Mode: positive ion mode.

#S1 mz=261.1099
- 57.0340 | 3 "C3H5O+"
- 85.0286 | 4 "C4H5O2+"
- 95.0857 | 4 "C7H11+"
- 99.0805 | 4 "C6H11O+"
- 101.0598 | 6 "C5H9O2+"
- 102.8896 | 3
- 111.0439 | 3 "C6H7O2+"
- 113.0600 | 3 "C6H9O2+"
- 116.0708 | 3
- 119.0856 | 3 "C9H11+"
- 123.0807 | 7 "C8H11O+"
- 127.0758 | 4 "C7H11O2+"
- 130.0502 | 11
- 165.0911 | 4 "C10H13O2+ loss of C3H5NaO2"
- 203.0864 | 3
- 210.9967 | 3
- 227.1287 | 3
- 261.1099 | 100 "C13H18NaO4+ (precursor)"
C13H18NaO4+; most likely C13H18O4 as [M+Na]+. No structure assigned. This ion alone may not settle the call. (p = 0.90). tR 2.8 min.

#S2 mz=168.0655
- 81.0701 | 6 "C6H9+ loss of C2HNO3"
- 84.9598 | 12
- 94.0651 | 4 "C6H8N+ loss of C2H2O3"
- 109.0650 | 13 "C7H9O+ loss of CHNO2"
- 111.0442 | 5 "C6H7O2+ loss of C2H3NO"
- 121.0844 | 5
- 122.0605 | 3 "C7H8NO+ loss of CH2O2"
- 123.0807 | 5
- 124.0872 | 6
- 124.1125 | 2
- 125.1077 | 4
- 128.0196 | 3
- 140.0710 | 58 "C7H10NO2+ loss of CO"
- 141.0744 | 3
- 168.0657 | 100 "C8H10NO3+ (precursor)"
C8H10NO3+; most likely C8H9NO3 as [M+H]+. No structure assigned. (p = 0.71). tR 0.9 min.

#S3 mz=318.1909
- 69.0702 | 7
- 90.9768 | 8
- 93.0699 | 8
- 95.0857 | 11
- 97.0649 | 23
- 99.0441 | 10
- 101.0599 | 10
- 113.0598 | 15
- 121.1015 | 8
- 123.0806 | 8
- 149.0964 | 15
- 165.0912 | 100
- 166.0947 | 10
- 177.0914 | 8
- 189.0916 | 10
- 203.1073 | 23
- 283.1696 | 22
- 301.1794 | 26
Low-mass fragments fit 123.0806 C8H11O+, 121.1015 C9H13+, 113.0598 C6H9O2+, 101.0599 C5H9O2+, 99.0441 C5H7O2+, 97.0649 C6H9O+, 95.0857 C7H11+, 93.0699 C7H9+, 69.0702 C5H9+. Candidate ion formulas, none certain: C15H28NO6+, score 0.39. tR 4.3 min.

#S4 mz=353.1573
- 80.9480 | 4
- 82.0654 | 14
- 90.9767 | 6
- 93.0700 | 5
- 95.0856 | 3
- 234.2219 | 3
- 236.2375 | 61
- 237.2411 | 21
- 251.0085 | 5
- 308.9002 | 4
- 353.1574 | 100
Ion formula probably C16H26NaO7+. This ion alone may not settle the call. tR 4.3 min.

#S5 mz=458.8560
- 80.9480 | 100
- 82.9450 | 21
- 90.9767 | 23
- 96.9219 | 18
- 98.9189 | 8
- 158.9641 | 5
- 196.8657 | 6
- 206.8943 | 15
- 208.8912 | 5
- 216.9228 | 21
Reads as inorganic or metal-containing ion. (p = 0.80). tR 0.2 min.

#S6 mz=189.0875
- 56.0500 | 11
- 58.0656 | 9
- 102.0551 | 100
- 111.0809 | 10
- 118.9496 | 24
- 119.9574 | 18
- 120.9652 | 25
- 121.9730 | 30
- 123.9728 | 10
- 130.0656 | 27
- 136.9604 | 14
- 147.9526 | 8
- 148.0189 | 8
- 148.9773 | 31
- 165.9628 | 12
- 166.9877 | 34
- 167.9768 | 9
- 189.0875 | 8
Ion formula probably C7H13N2O4+. May be an in-source fragment. Much of the strong signal is not assigned to this ion. tR 3.9 min.

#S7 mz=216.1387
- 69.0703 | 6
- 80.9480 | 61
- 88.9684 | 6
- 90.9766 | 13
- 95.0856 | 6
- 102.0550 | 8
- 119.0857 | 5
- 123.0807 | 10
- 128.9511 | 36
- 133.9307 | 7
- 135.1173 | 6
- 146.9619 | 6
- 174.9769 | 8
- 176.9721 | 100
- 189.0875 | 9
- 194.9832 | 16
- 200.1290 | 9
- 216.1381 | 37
Low-mass fragments fit 135.1173 C10H15+, 123.0807 C8H11O+, 95.0856 C7H11+, 69.0703 C5H9+. tR 4.5 min.

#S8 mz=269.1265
- 57.0701 | 5 "C4H9+"
- 57.9568 | 5
- 74.9729 | 6
- 75.0742 | 4
- 79.9443 | 5
- 83.0249 | 5 "C3H3N2O+"
- 89.0185 | 5
- 99.8763 | 6
- 101.0425 | 5
- 112.0778 | 5
- 134.1144 | 7
- 138.9873 | 6
- 182.0581 | 78 "C10H9NNaO+ loss of C4H9NO"
- 210.0529 | 100 "C11H9NNaO2+ loss of C3H9N"
- 211.0564 | 15
- 269.1259 | 34 "C14H18N2NaO2+ (precursor)"
Ion formula probably C14H18N2NaO2+. This scan alone may not settle the call. (p = 0.72). tR 1.4 min.

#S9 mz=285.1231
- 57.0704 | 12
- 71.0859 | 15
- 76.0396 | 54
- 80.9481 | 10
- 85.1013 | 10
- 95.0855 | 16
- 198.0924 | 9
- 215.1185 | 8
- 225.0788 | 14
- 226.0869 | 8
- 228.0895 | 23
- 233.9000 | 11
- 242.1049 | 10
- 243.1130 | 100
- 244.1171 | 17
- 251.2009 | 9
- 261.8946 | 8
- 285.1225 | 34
Precursor loses C2H2O to 243.1130. Low-mass fragments fit 95.0855 C7H11+, 85.1013 C6H13+, 76.0396 C2H6NO2+, 71.0859 C5H11+, 57.0704 C4H9+. Candidate ion formulas, none certain: C16H17N2O3+, score 0.44. tR 5.6 min.

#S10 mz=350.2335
- 60.0813 | 12 "C3H10N+"
- 85.0286 | 100 "C4H5O2+"
- 86.0320 | 5
- 90.9767 | 10
- 91.8893 | 5
- 161.1326 | 60 "C12H17+"
- 162.1359 | 6
- 291.1599 | 12 "C17H23O4+ loss of C3H9N"
- 350.2330 | 54 "C20H32NO4+ (precursor)"
C20H32NO4+; most likely C20H31NO4 as [M+H]+. No structure assigned. Class: Fatty Acyls. (p = 0.76). tR 3.9 min.
Candidates for C20H31NO4 [M+H]+, with the chance of each: CC(C)Cc1ccc(C(C)C(=O)OC(CC(=O)[O-])C[N+](C)(C)C)cc1 (in silico) (15%); not listed (85%)

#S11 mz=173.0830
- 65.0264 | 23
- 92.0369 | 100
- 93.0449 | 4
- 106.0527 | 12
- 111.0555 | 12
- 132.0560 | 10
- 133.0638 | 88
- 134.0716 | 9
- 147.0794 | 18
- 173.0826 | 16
Low-mass fragments fit 132.0560 C7H6N3+. tR 7.5 min.

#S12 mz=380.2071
- 60.0813 | 10 "C3H10N+"
- 85.0285 | 54 "C4H5O2+"
- 119.0858 | 21 "C9H11+"
- 141.0186 | 7 "C6H5O4+"
- 145.1015 | 11 "C11H13+"
- 159.1169 | 100 "C12H15+"
- 160.1201 | 8
- 173.0964 | 7 "C12H13O+"
- 191.1070 | 13 "C12H15O2+"
- 199.1125 | 6 "C14H15O+"
- 253.1215 | 4
- 271.1330 | 7 "C17H19O3+"
- 275.1278 | 36 "C16H19O4+"
- 276.1317 | 7
- 281.1179 | 5 "C18H17O3+ loss of C2H13NO3"
- 363.1440 | 7
- 380.2067 | 32 "C20H30NO6+ (precursor)"
Ion formula probably C20H30NO6+. (p = 0.75). tR 3.0 min.

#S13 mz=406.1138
- 85.0287 | 5 "C4H5O2+"
- 93.0697 | 5 "C7H9+"
- 113.0235 | 6 "C5H5O3+"
- 113.0275 | 5
- 135.1171 | 4 "C10H15+"
- 137.0601 | 7 "C8H9O2+"
- 141.0185 | 7 "C6H5O4+"
- 149.1330 | 4
- 169.1566 | 4
- 213.0550 | 100 "C13H9O3+"
- 214.0581 | 18
- 219.0657 | 5 "C12H11O4+"
- 270.9344 | 5
- 291.3495 | 4
- 327.1230 | 4
- 337.1072 | 5
- 355.1181 | 10
Ion formula probably C19H20NO9+. (p = 0.52). tR 3.2 min.

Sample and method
Species: Homo sapiens
Mass spectrometer: Q Exactive
Study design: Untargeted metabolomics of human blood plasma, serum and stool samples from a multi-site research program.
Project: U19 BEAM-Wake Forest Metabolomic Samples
Tags: Serum, Plasma, Fecal
